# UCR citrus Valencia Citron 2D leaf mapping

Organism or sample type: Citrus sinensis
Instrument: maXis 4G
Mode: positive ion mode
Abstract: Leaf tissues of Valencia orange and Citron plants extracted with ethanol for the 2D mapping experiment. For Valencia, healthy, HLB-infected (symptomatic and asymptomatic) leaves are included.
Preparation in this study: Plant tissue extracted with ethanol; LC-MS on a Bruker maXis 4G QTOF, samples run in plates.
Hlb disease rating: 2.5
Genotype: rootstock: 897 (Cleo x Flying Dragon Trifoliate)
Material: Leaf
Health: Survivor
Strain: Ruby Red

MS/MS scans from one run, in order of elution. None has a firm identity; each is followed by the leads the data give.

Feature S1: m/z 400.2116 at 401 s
++++ (>60%) | 203.033 [C11H7O4+]
+++ (25-60%) | 153.124
++ (5-25%) | 82.060, 135.114, 136.094, 136.117, 159.043 [C10H7O2+], 185.053, 198.905, 204.038, 215.032 [C12H7O4+], 227.131, 252.061, 271.025, 300.900, 307.078, 312.386, 316.074, 317.167, 322.871, 332.845, 337.148, 342.034, 346.029, 351.350, 354.169 [C21H24NO4+ (loss of C2H6O)], 358.884, 362.954, 371.037, 387.136, 398.202, 400.217
+ (<5%) | 175.073, 291.011, 337.211, 349.165
Interpretation: Tentative composition C23H30NO5+.

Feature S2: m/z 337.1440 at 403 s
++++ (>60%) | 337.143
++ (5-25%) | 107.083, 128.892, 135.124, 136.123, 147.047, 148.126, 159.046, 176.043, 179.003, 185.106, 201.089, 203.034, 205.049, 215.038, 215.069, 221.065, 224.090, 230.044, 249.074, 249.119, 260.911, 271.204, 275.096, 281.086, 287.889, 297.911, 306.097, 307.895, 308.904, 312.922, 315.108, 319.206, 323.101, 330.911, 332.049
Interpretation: Tentative composition C21H21O4+. A better scan would help confirm this.

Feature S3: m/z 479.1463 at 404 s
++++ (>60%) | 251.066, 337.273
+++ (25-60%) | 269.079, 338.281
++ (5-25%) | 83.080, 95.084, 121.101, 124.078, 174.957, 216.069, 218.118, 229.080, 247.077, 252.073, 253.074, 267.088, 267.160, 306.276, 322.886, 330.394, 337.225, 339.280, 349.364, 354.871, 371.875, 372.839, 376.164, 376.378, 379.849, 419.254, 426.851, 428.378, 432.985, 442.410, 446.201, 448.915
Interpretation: Composition C28H24NaO6+; not identified further. A better scan would help confirm this. Some main peaks are unassigned, so the spectrum may be mixed.

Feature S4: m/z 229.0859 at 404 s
++++ (>60%) | 229.086 [precursor]
++ (5-25%) | 175.039 [C10H7O3+ (loss of C4H6)], 187.041, 214.060
+ (<5%) | 115.054 [C9H7+], 117.061, 117.072, 121.020, 131.048 [C9H7O+ (loss of C5H6O2)], 144.055, 147.047, 149.056, 155.084 [C12H11+ (loss of C2H2O3)], 158.076, 159.046, 163.047, 163.941, 171.047, 173.056, 176.045, 179.000, 181.062, 183.057, 186.034, 188.044, 189.056 [C11H9O3+ (loss of C3H4)], 194.065, 199.105, 200.042, 201.053 [C12H9O3+ (loss of C2H4)], 201.095, 204.966, 208.069, 211.078, 213.054 [C13H9O3+ (loss of CH4)], 215.064
Interpretation: C14H13O3+; most likely C14H12O3 as [M+H]+. No structure assigned. Likely class: Coumarins and derivatives. A better scan would help confirm this.
Candidates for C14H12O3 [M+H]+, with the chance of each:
- Seselin, CC1(C)C=Cc2c(ccc3ccc(=O)oc23)O1, p=8%
- angenomalin, C=C(C)C1Cc2c(ccc3ccc(=O)oc23)O1, p=7%
- other, p=85%

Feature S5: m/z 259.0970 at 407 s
++++ (>60%) | 259.096 [precursor]
++ (5-25%) | 201.055 [C12H9O3+ (loss of C3H6O)], 227.072 [C14H11O3+ (loss of CH4O)], 229.051 [C13H9O4+ (loss of C2H6)], 252.950
+ (<5%) | 123.042, 155.060, 161.057, 173.059 [C11H9O2+ (loss of C4H6O2)], 174.029, 175.041, 181.031, 183.222, 185.067, 189.054 [C11H9O3+ (loss of C4H6O)], 203.029, 205.048 [C11H9O4+ (loss of C4H6)], 206.064, 213.053 [C13H9O3+ (loss of C2H6O)], 216.926, 217.051 [C12H9O4+ (loss of C3H6)], 218.085, 219.010, 226.062, 228.077, 229.107, 230.062, 231.071, 234.938, 235.948, 236.951, 243.067, 243.096, 244.068, 250.972, 253.951
Interpretation: C15H15O4+; most likely C15H14O4 as [M+H]+. No structure assigned.
Candidates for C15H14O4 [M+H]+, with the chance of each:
- Xanthoxyletin, COc1c2c(cc3oc(=O)ccc13)OC(C)(C)C=C2, p=24%
- 5-Methoxyseselin, COc1cc2c(c3oc(=O)ccc13)C=CC(C)(C)O2, p=7%
- other, p=69%

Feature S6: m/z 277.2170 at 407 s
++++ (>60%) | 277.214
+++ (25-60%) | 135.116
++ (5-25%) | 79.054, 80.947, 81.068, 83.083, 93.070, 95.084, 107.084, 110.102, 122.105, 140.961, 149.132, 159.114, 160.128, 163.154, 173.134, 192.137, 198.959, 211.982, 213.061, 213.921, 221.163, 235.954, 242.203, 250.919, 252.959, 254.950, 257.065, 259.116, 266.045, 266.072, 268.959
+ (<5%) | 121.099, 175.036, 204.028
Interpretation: Tentative composition C18H29O2+.

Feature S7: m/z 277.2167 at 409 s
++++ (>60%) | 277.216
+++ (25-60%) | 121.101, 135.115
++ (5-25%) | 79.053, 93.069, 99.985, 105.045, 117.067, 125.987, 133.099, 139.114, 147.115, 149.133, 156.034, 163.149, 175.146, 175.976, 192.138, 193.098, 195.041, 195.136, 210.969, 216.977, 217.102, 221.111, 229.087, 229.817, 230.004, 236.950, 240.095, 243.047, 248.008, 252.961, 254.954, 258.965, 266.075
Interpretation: Tentative composition C18H29O2+.

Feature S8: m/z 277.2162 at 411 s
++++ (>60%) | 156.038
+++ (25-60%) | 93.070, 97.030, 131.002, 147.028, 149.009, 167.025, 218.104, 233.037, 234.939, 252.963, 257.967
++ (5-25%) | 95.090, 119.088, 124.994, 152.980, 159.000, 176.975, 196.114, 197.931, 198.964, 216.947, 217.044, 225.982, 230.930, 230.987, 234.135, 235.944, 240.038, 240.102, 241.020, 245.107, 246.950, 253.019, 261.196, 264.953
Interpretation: Tentative composition C18H29O2+. A better scan would help confirm this.
